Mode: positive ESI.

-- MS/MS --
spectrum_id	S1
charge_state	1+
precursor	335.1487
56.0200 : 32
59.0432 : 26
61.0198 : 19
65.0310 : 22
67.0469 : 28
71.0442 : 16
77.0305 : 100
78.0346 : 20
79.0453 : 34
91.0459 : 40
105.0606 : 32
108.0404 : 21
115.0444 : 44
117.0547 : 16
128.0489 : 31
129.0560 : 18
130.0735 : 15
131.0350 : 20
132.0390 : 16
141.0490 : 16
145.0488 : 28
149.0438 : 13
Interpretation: Tentative composition C18H23O6+. This scan alone may not settle the call. Much of the strong signal is not assigned to this ion. Eluted at 1.5 min.

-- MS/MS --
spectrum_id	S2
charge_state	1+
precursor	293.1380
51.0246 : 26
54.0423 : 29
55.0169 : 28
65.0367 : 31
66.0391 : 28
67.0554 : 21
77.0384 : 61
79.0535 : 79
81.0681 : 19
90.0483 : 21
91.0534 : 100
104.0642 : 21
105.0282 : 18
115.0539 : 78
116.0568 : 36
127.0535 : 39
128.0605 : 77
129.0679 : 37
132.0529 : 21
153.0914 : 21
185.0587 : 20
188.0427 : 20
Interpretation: Ion C16H21O5+, likely [M+H]+ of C16H20O5; structure open. Eluted at 1.6 min.
Peak assignments: 55.0169: C3H3O+; 67.0554: C5H7+; 77.0384: C6H5+; 79.0535: C6H7+; 81.0681: C6H9+; 91.0534: C7H7+; 115.0539: C9H7+; 127.0535: C10H7+; 129.0679: C10H9+; 153.0914: C9H13O2+

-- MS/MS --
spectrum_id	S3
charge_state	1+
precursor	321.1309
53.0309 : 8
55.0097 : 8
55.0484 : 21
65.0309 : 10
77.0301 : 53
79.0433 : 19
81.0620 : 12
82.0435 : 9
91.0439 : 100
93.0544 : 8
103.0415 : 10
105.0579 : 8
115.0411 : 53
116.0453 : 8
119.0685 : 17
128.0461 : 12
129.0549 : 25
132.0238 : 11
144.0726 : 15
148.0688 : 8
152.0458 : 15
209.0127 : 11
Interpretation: Tentative composition C17H21O6+. This scan alone may not settle the call. Much of the strong signal is not assigned to this ion. Eluted at 1.6 min.

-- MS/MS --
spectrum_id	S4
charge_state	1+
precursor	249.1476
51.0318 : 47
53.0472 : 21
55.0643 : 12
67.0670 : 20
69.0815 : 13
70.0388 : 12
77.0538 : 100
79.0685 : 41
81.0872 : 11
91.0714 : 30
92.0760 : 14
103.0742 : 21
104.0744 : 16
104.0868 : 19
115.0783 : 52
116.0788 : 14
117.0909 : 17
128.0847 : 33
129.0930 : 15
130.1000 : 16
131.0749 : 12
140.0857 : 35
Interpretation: The ion is C15H21O3+. This scan alone may not settle the call. Much of the strong signal is not assigned to this ion. Eluted at 1.6 min.

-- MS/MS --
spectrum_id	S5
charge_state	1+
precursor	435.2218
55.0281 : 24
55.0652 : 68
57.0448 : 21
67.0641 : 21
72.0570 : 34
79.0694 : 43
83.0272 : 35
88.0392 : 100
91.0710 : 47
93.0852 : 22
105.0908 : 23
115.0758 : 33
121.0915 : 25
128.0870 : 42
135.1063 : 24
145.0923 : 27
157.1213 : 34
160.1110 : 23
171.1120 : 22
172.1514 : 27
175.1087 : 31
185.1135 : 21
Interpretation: Small ions: 105.0908 C5H13O2+, 88.0392 C3H6NO2+, 57.0448 C2H5N2+, 55.0281 C2H3N2+. No formula scored well. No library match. Eluted at 1.6 min.

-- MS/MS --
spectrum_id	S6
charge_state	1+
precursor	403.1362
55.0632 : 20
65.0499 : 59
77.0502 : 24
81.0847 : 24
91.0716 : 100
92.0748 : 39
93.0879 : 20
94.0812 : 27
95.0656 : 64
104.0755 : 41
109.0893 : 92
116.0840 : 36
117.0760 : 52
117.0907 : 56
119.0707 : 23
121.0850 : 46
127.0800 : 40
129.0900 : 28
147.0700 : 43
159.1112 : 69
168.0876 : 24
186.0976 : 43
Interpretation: Tentative composition C19H24NaO8+. This scan alone may not settle the call. Much of the strong signal is not assigned to this ion. Eluted at 1.6 min.

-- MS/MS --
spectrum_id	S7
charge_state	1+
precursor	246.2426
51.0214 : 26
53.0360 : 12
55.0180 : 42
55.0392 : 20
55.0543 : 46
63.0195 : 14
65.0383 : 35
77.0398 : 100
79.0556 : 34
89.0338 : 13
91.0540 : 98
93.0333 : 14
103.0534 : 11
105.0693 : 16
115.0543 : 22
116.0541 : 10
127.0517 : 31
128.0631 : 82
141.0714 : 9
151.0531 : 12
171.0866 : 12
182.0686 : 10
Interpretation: Tentative composition C14H32NO2+. This scan alone may not settle the call. Eluted at 1.7 min.

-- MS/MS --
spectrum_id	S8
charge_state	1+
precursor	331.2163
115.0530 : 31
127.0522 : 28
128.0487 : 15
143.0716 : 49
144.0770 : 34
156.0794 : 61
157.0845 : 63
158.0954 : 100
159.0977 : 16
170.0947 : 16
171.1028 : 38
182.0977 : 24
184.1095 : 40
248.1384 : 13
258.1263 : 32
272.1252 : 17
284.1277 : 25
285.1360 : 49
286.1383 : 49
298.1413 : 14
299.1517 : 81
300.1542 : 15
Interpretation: [M]+ of C23H27N2; best candidate, uncertain: CN1C(=CC2=[N+](C)c3ccccc3C2(C)C)C(C)(C)c2ccccc21. Much of the strong signal is not assigned to this ion. Eluted at 1.7 min.

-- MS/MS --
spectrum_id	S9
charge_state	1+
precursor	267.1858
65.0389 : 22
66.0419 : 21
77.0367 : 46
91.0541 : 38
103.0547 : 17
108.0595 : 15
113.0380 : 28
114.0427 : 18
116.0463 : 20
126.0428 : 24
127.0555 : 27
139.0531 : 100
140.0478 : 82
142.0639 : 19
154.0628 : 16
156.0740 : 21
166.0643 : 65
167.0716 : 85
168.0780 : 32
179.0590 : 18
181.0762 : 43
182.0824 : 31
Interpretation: Reads as calcium adduct ion (CaC14H29NO+). Eluted at 1.7 min.

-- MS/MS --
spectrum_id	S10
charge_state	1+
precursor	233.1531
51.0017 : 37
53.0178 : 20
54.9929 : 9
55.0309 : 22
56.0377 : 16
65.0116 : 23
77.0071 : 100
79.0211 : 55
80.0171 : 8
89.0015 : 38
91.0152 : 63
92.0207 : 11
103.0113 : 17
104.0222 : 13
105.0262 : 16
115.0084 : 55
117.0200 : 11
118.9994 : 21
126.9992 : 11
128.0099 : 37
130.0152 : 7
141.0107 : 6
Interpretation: The ion is C15H21O2+. This scan alone may not settle the call. Much of the strong signal is not assigned to this ion. Eluted at 1.7 min.

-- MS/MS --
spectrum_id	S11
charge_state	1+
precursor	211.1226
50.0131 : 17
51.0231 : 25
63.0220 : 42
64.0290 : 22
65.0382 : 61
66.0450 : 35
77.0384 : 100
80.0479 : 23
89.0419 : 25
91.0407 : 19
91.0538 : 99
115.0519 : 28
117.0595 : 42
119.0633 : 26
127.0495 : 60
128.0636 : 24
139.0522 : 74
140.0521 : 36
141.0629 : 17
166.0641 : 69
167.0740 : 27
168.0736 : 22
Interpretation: Ion C14H15N2+, likely [M+H]+ of C14H14N2; structure open. Eluted at 1.8 min.
Peak assignments: 51.0231: C4H3+; 63.0220: C5H3+; 65.0382: C5H5+; 77.0384: C6H5+; 80.0479: C5H6N+; 91.0538: C7H7+; 139.0522: C11H7+ loss of C3H8N2; 166.0641: C12H8N+ loss of C2H7N
Structure candidates for C14H14N2 [M+H]+, most likely first: 7% N,N-diphenylaziridin-1-amine, c1ccc(N(c2ccccc2)N2CC2)cc1; 5% 2-ethenyl-1,1-diphenylhydrazine, C=CNN(c1ccccc1)c1ccccc1; 88% none of these

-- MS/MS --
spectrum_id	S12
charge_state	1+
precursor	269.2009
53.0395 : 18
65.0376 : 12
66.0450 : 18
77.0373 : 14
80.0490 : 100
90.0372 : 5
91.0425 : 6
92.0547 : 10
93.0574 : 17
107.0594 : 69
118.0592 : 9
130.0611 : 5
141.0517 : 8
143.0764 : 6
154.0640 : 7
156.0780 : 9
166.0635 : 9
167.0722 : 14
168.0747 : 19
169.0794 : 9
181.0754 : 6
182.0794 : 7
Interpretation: [M+H]+ of C18H24N2, probably 6PPD, CC(C)CC(C)Nc1ccc(Nc2ccccc2)cc1. Likely class: Organonitrogen compounds. Eluted at 1.8 min.
Peak assignments: 53.0395: C4H5+; 65.0376: C5H5+; 77.0373: C6H5+ phenyl; 80.0490: C5H6N+; 107.0594: C6H7N2+; 154.0640: C11H8N+
Structure candidates for C18H24N2 [M+H]+, most likely first: 87% 6PPD, CC(C)CC(C)Nc1ccc(Nc2ccccc2)cc1; 4% 4-N-hexan-2-yl-1-N-phenylbenzene-1,4-diamine, CCCCC(C)Nc1ccc(Nc2ccccc2)cc1; 9% none of these

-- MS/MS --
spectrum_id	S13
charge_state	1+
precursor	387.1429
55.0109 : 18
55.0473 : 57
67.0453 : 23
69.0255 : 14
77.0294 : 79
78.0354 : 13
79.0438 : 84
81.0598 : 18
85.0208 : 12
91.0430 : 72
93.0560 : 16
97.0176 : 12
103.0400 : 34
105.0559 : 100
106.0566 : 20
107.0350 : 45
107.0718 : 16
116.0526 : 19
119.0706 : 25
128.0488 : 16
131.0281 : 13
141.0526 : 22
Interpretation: Tentative composition C19H24NaO7+. This ion alone may not settle the call. Much of the strong signal is not assigned to this ion. Eluted at 1.9 min.

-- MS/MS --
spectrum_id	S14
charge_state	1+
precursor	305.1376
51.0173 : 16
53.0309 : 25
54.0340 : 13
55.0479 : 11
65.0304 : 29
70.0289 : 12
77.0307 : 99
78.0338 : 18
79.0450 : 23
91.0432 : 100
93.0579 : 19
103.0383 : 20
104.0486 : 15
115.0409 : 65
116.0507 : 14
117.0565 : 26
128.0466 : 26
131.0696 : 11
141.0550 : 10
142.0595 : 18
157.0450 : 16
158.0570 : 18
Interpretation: The ion is C17H21O5+. This scan alone may not settle the call. Much of the strong signal is not assigned to this ion. Eluted at 1.9 min.

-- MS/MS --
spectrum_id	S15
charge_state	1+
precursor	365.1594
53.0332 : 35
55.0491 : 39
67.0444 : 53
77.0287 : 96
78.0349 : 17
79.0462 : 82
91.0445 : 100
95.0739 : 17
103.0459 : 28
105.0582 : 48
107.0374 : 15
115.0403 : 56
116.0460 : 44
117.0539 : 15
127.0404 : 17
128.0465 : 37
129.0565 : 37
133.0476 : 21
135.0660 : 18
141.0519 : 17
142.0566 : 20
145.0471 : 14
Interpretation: Tentative composition C19H25O7+. This scan alone may not settle the call. Much of the strong signal is not assigned to this ion. Eluted at 1.9 min.

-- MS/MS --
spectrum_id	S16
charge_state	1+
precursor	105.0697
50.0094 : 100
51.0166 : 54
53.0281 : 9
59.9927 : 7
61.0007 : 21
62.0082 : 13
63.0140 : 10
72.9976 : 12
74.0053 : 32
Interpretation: The ion is C8H9+. Much of the strong signal is not assigned to this ion. Eluted at 2.0 min.

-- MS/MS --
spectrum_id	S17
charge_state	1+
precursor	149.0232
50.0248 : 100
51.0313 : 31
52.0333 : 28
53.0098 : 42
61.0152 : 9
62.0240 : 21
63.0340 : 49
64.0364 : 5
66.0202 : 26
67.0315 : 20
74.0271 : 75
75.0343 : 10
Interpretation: Tentative composition C8H5O3+. Much of the strong signal is not assigned to this ion. Eluted at 2.0 min.

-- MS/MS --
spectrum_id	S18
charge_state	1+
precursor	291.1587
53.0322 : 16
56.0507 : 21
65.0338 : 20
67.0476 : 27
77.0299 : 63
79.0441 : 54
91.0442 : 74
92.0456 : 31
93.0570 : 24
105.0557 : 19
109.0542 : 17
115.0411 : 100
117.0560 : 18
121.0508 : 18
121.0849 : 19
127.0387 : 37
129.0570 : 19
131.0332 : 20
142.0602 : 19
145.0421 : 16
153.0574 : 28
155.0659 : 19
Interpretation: Tentative composition C17H23O4+. This scan alone may not settle the call. Much of the strong signal is not assigned to this ion. Eluted at 2.1 min.

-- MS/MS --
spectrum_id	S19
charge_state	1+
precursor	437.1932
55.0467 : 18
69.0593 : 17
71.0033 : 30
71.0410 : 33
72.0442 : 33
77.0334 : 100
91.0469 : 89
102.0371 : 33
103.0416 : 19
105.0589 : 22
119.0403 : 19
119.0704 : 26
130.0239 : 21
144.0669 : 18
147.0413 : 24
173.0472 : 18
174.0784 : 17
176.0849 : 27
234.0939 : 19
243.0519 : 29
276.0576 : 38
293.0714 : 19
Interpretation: Tentative composition C24H30NaO6+. This scan alone may not settle the call. Much of the strong signal is not assigned to this ion. Eluted at 2.1 min.

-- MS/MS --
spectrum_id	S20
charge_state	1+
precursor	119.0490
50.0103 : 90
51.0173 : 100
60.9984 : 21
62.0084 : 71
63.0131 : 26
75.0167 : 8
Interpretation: Ion C8H7O+, likely [M+H]+ of C8H6O; structure open. Much of the strong signal is not assigned to this ion. Eluted at 2.2 min.

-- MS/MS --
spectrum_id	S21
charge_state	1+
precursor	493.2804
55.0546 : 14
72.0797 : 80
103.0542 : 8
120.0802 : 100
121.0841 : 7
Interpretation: Small ions: 103.0542 C8H7+, 72.0797 C4H10N+, 55.0546 C4H7+. No formula scored well. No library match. Eluted at 2.2 min.

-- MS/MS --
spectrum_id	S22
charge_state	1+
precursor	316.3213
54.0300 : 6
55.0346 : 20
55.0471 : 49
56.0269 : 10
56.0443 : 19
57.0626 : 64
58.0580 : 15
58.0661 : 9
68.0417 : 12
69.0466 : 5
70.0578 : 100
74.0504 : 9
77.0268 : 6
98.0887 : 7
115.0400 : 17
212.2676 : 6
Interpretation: The ion is C19H42NO2+. This scan alone may not settle the call. Much of the strong signal is not assigned to this ion. Eluted at 2.3 min.

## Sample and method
Sample origin: Antarctic bacteria
Acquired on: Agilent QTOF
Preparation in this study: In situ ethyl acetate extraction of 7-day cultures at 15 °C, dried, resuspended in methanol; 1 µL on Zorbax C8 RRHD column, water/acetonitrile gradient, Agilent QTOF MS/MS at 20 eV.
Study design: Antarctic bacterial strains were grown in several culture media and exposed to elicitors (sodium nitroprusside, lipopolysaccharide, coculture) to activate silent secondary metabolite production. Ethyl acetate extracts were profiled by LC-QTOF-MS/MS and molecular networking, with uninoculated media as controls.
Run details: medium: ES
Data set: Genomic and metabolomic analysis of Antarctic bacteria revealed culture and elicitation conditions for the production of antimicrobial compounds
Keywords: Metabolome, Antarctic, Bacteria
